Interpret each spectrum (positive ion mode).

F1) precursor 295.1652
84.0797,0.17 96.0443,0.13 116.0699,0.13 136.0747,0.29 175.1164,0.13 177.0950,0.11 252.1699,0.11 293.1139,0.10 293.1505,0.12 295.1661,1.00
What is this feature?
Best ion formula, uncertain: C15H23N2O4+. Observed at 1.7 min.

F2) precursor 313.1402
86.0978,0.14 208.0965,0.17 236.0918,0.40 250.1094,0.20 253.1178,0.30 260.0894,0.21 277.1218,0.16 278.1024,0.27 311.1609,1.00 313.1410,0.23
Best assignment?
Best ion formula, uncertain: C14H21N2O6+. This scan alone may not settle the call. Observed at 1.8 min.

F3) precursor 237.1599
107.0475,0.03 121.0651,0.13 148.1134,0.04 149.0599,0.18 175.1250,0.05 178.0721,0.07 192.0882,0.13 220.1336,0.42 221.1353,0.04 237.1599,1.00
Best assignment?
C13H21N2O2+; most likely C13H20N2O2 as [M+H]+. No structure assigned. Observed at 1.4 min.
Peak formulas, by exact mass: 121.0651 C8H9O+; 149.0599 C9H9O2+ (C4H12N2 lost); 220.1336 C13H18NO2+ (NH3 lost); 237.1599 precursor

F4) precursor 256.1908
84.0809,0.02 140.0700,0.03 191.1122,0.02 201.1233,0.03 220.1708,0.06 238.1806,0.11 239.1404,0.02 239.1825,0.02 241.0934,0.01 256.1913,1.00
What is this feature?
C14H26NO3+; most likely C14H25NO3 as [M+H]+. No structure assigned. Observed at 1.7 min.
Peak formulas, by exact mass: 84.0809 C5H10N+; 140.0700 C7H10NO2+; 220.1708 C14H22NO+ (2 H2O lost); 238.1806 C14H24NO2+ (H2O lost); 256.1913 precursor

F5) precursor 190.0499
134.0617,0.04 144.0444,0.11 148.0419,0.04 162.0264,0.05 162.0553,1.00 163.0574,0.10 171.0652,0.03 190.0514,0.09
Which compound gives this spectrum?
C10H8NO3+; most likely C10H7NO3 as [M+H]+. No structure assigned. This scan alone may not settle the call. Observed at 1.6 min.
Structure candidates for C10H7NO3 [M+H]+, most likely first: 0.11 Kynurenic acid, O=C(O)c1cc(=O)c2ccccc2[nH]1; 0.89 none of these
Peak formulas, by exact mass: 144.0444 C9H6NO+ (CH2O2 lost); 162.0553 C9H8NO2+ (CO lost); 190.0514 precursor

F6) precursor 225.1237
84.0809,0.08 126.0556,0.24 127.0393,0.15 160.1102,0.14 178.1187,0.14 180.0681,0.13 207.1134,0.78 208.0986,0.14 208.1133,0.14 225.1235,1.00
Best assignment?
C11H17N2O3+; most likely C11H16N2O3 as [M+H]+. No structure assigned. Observed at 1.4 min.
Peak formulas, by exact mass: 84.0809 C5H10N+; 126.0556 C6H8NO2+ (C5H9NO lost); 127.0393 C6H7O3+ (C5H10N2 lost); 207.1134 C11H15N2O2+ (H2O lost); 225.1235 precursor

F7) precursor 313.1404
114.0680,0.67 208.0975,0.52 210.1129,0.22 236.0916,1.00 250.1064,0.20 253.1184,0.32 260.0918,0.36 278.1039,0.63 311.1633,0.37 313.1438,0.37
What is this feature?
Best ion formula, uncertain: C14H21N2O6+. Observed at 1.8 min.
Peak formulas, by exact mass: 208.0975 C11H14NO3+; 210.1129 C11H16NO3+; 236.0916 C12H14NO4+ (C2H7NO2 lost); 250.1064 C13H16NO4+ (CH5NO2 lost); 253.1184 C12H17N2O4+ (C2H4O2 lost); 260.0918 C14H14NO4+ (2 H2O + NH3 lost); 278.1039 C14H16NO5+ (H2O + NH3 lost)

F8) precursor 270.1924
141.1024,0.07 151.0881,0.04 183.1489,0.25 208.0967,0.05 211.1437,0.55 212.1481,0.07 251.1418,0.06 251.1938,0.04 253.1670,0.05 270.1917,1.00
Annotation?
C12H24N5O2+; most likely C12H23N5O2 as [M+H]+. No structure assigned. Observed at 1.4 min.
Structure candidates for C12H23N5O2 [M+H]+, most likely first: 0.38 cyclo(L-Leu-Arg), CC(C)CC1NC(=O)C(CCCNC(=N)N)NC1=O; 0.05 CCC(C)C1NC(=O)C(CCCNC(=N)N)NC1=O (in silico); 0.57 none of these
Peak formulas, by exact mass: 141.1024 C7H13N2O+; 183.1489 C10H19N2O+ (C2H5N3O lost); 211.1437 C11H19N2O2+ (CH5N3 lost); 253.1670 C12H21N4O2+ (NH3 lost); 270.1917 precursor

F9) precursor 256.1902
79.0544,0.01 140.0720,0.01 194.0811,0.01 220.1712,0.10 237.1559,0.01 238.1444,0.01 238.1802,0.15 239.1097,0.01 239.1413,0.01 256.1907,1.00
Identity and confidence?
C14H26NO3+; most likely C14H25NO3 as [M+H]+. No structure assigned. Observed at 1.7 min.
Peak formulas, by exact mass: 79.0544 C6H7+; 220.1712 C14H22NO+ (2 H2O lost); 238.1802 C14H24NO2+ (H2O lost); 256.1907 precursor

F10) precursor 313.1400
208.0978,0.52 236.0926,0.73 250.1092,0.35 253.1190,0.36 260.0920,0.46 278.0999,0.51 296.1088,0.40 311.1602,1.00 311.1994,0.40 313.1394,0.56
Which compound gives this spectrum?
Best ion formula, uncertain: C14H21N2O6+. This scan alone may not settle the call. Observed at 1.7 min.
Peak formulas, by exact mass: 208.0978 C11H14NO3+; 236.0926 C12H14NO4+ (C2H7NO2 lost); 250.1092 C13H16NO4+ (CH5NO2 lost); 253.1190 C12H17N2O4+ (C2H4O2 lost); 260.0920 C14H14NO4+ (2 H2O + NH3 lost); 313.1394 precursor

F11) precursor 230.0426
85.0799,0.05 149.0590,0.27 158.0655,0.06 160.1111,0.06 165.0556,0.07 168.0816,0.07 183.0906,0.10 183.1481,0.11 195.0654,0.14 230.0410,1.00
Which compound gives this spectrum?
Best ion formula, uncertain: C10H9NNaO4+. Another ion of the same compound would help confirm this. Observed at 1.6 min.

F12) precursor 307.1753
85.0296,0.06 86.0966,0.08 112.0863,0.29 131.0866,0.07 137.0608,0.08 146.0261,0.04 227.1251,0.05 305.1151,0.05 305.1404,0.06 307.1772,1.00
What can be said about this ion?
Fragments with one fitting formula: 137.0608 C8H9O2+, 131.0866 C10H11+, 86.0966 C5H12N+, 85.0296 C4H5O2+. Possible markers: 86.0966 (leucine or isoleucine immonium). Observed at 1.7 min.

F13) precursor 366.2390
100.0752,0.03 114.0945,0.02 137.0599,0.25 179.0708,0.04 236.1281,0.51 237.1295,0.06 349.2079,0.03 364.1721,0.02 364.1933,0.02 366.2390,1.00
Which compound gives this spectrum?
C19H32N3O4+; most likely C19H31N3O4 as [M+H]+. No structure assigned. Observed at 1.6 min.
Peak formulas, by exact mass: 100.0752 C5H10NO+; 137.0599 C8H9O2+; 179.0708 C10H11O3+; 236.1281 C13H18NO3+; 366.2390 precursor

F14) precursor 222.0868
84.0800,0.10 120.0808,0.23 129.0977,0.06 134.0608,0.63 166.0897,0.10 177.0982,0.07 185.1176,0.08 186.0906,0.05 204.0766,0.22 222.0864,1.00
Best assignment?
Best ion formula, uncertain: C10H12N3O3+. This scan alone may not settle the call. Observed at 1.4 min.
Peak formulas, by exact mass: 120.0808 C8H10N+; 134.0608 C8H8NO+ (C2H4N2O2 lost); 204.0766 C10H10N3O2+ (H2O lost); 222.0864 precursor

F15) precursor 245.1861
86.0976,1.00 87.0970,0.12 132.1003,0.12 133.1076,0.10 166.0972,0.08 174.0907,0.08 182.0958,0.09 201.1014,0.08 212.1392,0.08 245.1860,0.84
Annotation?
C12H25N2O3+; most likely C12H24N2O3 as [M+H]+. No structure assigned. Class: Carboxylic acids and derivatives. Observed at 1.7 min.
Structure candidates for C12H24N2O3 [M+H]+, most likely first: 0.10 Leucylleucine, CC(C)CC(N)C(=O)NC(CC(C)C)C(=O)O; 0.08 H-Leu-Ile-OH, CCC(C)C(NC(=O)C(N)CC(C)C)C(=O)O; 0.82 none of these
Peak formulas, by exact mass: 86.0976 C5H12N+; 245.1860 precursor

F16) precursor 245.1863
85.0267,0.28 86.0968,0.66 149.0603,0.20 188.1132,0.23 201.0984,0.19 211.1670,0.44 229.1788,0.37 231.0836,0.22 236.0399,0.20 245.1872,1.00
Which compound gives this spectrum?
Best ion formula, uncertain: C12H25N2O3+. Much of the strong signal is not assigned to this ion. Observed at 1.7 min.

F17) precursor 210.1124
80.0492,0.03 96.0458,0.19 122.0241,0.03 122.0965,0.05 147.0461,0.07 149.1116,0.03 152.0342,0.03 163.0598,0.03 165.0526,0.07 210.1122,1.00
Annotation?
C11H16NO3+; most likely C11H15NO3 as [M+H]+. No structure assigned. Observed at 1.5 min.

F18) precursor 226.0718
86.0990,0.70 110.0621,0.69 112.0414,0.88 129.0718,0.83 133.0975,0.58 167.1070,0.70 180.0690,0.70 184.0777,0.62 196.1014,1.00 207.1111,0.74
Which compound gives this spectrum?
Best ion formula, uncertain: C10H12NO5+. This scan alone may not settle the call. Much of the strong signal is not assigned to this ion. Observed at 1.8 min.

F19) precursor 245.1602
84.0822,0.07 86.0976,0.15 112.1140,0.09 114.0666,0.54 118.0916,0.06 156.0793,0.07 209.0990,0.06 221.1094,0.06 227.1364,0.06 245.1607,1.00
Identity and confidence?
Best ion formula, uncertain: C10H21N4O3+. Observed at 1.5 min.
Peak formulas, by exact mass: 86.0976 C5H12N+; 114.0666 C4H8N3O+; 245.1607 precursor

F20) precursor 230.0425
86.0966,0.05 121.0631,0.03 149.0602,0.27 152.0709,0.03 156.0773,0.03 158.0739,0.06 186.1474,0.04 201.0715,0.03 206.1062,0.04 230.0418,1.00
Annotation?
Best ion formula, uncertain: C10H9NNaO4+. Another ion of the same compound would help confirm this. Observed at 1.6 min.

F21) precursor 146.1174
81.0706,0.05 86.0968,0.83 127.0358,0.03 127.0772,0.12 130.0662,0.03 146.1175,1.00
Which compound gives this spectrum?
The ion is C7H16NO2+. This scan alone may not settle the call. Observed at 1.4 min.
Peak formulas, by exact mass: 81.0706 C6H9+ (CH7NO2 lost); 86.0968 C5H12N+ (C2H4O2 lost); 146.1175 precursor

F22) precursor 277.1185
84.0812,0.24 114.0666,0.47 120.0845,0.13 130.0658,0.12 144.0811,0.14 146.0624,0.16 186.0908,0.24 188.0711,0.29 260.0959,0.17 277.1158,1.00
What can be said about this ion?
Fragments with one fitting formula: 144.0811 C10H10N+, 130.0658 C9H8N+, 84.0812 C5H10N+. Possible markers: 130.0658 (indole methylene), 84.0812 (lysine or pipecolate immonium). Observed at 1.5 min.

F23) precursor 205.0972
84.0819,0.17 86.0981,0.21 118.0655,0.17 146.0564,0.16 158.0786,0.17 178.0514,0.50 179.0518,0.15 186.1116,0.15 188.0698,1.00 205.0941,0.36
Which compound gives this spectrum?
C11H13N2O2+; most likely C11H12N2O2 as [M+H]+. No structure assigned. Observed at 1.5 min.

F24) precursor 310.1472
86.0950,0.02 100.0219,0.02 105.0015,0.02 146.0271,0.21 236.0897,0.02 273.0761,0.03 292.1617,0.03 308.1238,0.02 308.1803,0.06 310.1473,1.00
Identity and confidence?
Ranked ion formulas (unconfirmed): C16H24NO3S+ (47% of fragment height). Observed at 1.7 min.

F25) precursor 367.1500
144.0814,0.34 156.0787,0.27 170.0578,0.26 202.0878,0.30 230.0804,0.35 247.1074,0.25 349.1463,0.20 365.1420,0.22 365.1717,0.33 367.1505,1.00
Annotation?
Fragments with one fitting formula: 144.0814 C10H10N+. Observed at 1.5 min.

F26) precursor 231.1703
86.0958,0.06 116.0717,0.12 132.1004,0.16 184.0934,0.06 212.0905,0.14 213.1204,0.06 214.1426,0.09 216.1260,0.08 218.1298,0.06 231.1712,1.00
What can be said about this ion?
C11H23N2O3+; most likely C11H22N2O3 as [M+H]+. No structure assigned. Observed at 1.5 min.

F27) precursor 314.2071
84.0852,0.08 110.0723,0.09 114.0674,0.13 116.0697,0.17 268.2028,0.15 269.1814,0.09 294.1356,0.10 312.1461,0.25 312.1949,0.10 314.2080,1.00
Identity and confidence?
Best ion formula, uncertain: C15H28N3O4+. This spectrum alone may not be enough to confirm it. Observed at 1.5 min.

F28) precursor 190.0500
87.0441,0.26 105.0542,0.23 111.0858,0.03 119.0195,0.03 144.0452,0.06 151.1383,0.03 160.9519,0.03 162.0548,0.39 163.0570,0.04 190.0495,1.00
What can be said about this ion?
C10H8NO3+; most likely C10H7NO3 as [M+H]+. No structure assigned. Observed at 1.5 min.

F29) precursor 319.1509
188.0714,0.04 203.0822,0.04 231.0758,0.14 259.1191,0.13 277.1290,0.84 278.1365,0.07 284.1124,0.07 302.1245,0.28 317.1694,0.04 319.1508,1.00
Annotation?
Best ion formula, uncertain: C14H19N6O3+. Observed at 1.6 min.
Peak formulas, by exact mass: 188.0714 C11H10NO2+; 203.0822 C11H11N2O2+; 231.0758 C12H11N2O3+ (C2H8N4 lost); 259.1191 C13H15N4O2+ (CH4N2O lost); 277.1290 C13H17N4O3+ (CH2N2 lost); 284.1124 C14H14N5O2+ (H2O + NH3 lost); 302.1245 C14H16N5O3+ (NH3 lost); 319.1508 precursor

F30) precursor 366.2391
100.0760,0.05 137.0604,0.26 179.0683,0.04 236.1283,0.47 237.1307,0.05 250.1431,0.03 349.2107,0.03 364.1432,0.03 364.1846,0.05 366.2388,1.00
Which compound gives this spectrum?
C19H32N3O4+; most likely C19H31N3O4 as [M+H]+. No structure assigned. Observed at 1.6 min.
Peak formulas, by exact mass: 100.0760 C5H10NO+; 137.0604 C8H9O2+; 236.1283 C13H18NO3+; 250.1431 C14H20NO3+; 349.2107 C19H29N2O4+ (NH3 lost); 366.2388 precursor

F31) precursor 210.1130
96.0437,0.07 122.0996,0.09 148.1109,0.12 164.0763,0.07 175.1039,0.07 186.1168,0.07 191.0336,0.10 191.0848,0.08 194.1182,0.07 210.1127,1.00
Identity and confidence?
The ion is C11H16NO3+. Observed at 1.5 min.

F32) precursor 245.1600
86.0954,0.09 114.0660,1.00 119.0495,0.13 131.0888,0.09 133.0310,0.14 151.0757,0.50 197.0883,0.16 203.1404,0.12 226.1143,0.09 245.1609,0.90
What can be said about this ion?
C10H21N4O3+; most likely C10H20N4O3 as [M+H]+. No structure assigned. This scan alone may not settle the call. Observed at 1.5 min.
Peak formulas, by exact mass: 86.0954 C5H12N+; 114.0660 C4H8N3O+; 119.0495 C8H7O+; 203.1404 C9H19N2O3+ (CH2N2 lost); 245.1609 precursor

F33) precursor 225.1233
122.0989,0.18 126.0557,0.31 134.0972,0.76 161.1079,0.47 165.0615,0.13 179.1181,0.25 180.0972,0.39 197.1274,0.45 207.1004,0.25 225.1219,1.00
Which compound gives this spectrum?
C11H17N2O3+; most likely C11H16N2O3 as [M+H]+. No structure assigned. Observed at 1.5 min.
Peak formulas, by exact mass: 126.0557 C6H8NO2+ (C5H9NO lost); 134.0972 C9H12N+ (C2H5NO3 lost); 161.1079 C10H13N2+ (CH2O2 + H2O lost); 179.1181 C10H15N2O+ (CH2O2 lost); 197.1274 C10H17N2O2+ (CO lost); 225.1219 precursor

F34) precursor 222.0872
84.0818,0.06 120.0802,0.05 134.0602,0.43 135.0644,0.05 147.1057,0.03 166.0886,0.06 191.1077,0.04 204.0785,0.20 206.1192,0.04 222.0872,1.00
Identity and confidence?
Best ion formula, uncertain: C10H12N3O3+. Observed at 1.4 min.
Peak formulas, by exact mass: 120.0802 C8H10N+; 134.0602 C8H8NO+ (C2H4N2O2 lost); 222.0872 precursor

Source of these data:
Source: Mus musculus
Mass spectrometer: maXis
Sample metadata: treatment: poly I:C, Streptococcus; material: cecum
Study: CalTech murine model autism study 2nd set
